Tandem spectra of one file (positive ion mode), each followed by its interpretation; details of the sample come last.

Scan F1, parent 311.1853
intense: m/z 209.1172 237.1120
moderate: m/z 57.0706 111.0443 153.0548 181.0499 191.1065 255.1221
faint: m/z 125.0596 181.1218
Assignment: Fragment formulas: 237.1120 C13H17O4+, 209.1172 C12H17O3+, 191.1065 C12H15O2+, 153.0548 C8H9O3+, 111.0443 C6H7O2+, 57.0706 C4H9+. Ion C17H27O5+, likely [M+H]+ of C17H26O5; structure open. Retention 8.6 min.

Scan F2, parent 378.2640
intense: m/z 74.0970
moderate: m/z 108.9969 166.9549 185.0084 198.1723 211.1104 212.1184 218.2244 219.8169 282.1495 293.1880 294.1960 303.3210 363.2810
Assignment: Best ion formula, uncertain: C22H36NO4+. This scan alone may not settle the call. Retention 8.5 min.
Structure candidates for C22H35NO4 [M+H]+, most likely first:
  p-nitrophenyl palmitate, CCCCCCCCCCCCCCCC(=O)Oc1ccc([N+](=O)[O-])cc1, p=15%
  4-[11-(butylamino)-11-oxoundecoxy]benzoic acid, CCCCNC(=O)CCCCCCCCCCOc1ccc(C(=O)O)cc1, p=3%
  not listed, p=82%

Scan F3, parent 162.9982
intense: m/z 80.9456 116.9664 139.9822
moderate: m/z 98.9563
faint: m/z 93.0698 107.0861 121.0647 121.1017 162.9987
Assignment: Likely inorganic or metal-containing ion. Retention 8.7 min.

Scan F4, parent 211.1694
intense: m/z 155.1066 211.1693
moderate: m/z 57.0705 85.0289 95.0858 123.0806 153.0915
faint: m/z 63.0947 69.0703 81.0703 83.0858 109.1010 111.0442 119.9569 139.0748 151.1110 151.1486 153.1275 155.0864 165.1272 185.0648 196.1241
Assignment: Precursor loses C4H8 to 155.1066. Ion C13H23O2+, likely [M+H]+ of C13H22O2; structure open. Retention 8.7 min.

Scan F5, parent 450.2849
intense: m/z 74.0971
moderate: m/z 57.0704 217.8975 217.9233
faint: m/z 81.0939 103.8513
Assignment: Best ion formula, uncertain: C25H40NO6+. This scan alone may not settle the call. Retention 8.3 min.

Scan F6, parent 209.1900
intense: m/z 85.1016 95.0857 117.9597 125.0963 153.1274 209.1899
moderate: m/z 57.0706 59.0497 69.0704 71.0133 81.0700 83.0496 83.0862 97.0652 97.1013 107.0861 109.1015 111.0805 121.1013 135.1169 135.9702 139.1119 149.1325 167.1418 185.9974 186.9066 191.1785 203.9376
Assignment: Precursor loses C4H8 to 153.1274. Peaks explained: 153.1274 C10H17O+, 135.1169 C10H15+, 125.0963 C8H13O+, 95.0857 C7H11+, 85.1016 C6H13+, 83.0862 C6H11+. The ion is C14H25O+. Retention 8.8 min.
Structure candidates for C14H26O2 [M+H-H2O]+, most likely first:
  2,4,7,9-Tetramethyl-5-decyne-4,7-diol, CC(C)CC(C)(O)C#CC(C)(O)CC(C)C, p=30%
  not listed, p=70%

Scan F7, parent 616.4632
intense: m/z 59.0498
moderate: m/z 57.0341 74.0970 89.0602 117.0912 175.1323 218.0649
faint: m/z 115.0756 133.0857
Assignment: Likely PPG (10), CC(O)COC(C)COC(C)COC(C)COC(C)COC(C)COC(C)COC(C)COC(C)COC(C)CO (C30H62O11, [M+NH4]+). Retention 8.4 min.
Structure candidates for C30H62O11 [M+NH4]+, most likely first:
  PPG (10), CC(O)COC(C)COC(C)COC(C)COC(C)COC(C)COC(C)COC(C)COC(C)COC(C)CO, p=79%
  CC(O)COC(C)COC(C)COC(C)COC(C)COCC(C)OCC(C)OCC(C)OCC(C)OCC(C)O, p=6%
  not listed, p=15%

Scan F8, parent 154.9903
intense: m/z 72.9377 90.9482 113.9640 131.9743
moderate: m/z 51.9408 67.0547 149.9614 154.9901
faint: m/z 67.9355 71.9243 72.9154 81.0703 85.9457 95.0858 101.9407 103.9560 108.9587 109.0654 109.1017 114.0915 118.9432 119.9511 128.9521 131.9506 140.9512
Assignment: Likely inorganic or metal-containing ion. Retention 8.6 min.

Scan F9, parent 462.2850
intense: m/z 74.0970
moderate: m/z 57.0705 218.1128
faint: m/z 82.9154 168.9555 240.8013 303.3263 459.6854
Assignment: By mass alone: 74.0970 C4H12N+, 57.0705 C4H9+. Retention 8.8 min.

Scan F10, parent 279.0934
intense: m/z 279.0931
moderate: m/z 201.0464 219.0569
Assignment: Precursor loses C6H6 to 201.0464. The ion is C18H16OP+. Retention 8.5 min.

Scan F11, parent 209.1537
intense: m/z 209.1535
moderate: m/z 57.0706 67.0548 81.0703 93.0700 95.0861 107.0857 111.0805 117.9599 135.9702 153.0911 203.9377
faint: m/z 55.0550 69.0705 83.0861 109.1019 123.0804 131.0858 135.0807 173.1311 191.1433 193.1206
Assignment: Precursor loses H2O to 191.1433, C4H8 to 153.0911. The ion is C13H21O2+. Retention 8.4 min.

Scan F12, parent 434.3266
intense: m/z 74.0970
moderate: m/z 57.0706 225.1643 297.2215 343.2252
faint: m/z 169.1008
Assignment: Candidate ion formulas, none certain: C26H44NO4+, score 0.77. If C26H44NO4+: fragment formulas: 225.1643 C17H21+, 74.0970 C4H12N+, 57.0706 C4H9+. Retention 8.3 min.

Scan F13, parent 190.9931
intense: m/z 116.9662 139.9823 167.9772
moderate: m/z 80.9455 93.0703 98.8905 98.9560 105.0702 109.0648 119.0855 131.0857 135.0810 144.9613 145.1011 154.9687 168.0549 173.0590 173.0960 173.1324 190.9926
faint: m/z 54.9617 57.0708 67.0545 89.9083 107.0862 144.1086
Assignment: Likely inorganic or metal-containing ion. Retention 8.4 min.

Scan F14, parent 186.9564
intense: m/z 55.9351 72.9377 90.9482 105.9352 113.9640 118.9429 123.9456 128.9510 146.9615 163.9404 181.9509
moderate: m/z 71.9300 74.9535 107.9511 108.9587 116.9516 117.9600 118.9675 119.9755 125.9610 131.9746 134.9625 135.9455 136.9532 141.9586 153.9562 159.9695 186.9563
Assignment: Likely inorganic or metal-containing ion. Retention 8.7 min.

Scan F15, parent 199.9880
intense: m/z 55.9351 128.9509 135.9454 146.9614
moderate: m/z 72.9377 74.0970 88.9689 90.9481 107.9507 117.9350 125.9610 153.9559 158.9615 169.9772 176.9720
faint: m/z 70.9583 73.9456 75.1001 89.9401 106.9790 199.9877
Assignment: Likely inorganic or metal-containing ion. Retention 8.7 min.

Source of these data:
Source given for the study: environmental samples
Instrument: Q Exactive HF
Preparation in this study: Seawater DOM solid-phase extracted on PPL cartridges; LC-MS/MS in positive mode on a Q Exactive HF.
This injection: material: seawater dissolved organic matter; setting: incubation experiment E1; extract: PPL solid-phase extraction; method: LC-MS/MS positive mode, Q Exactive HF
Title: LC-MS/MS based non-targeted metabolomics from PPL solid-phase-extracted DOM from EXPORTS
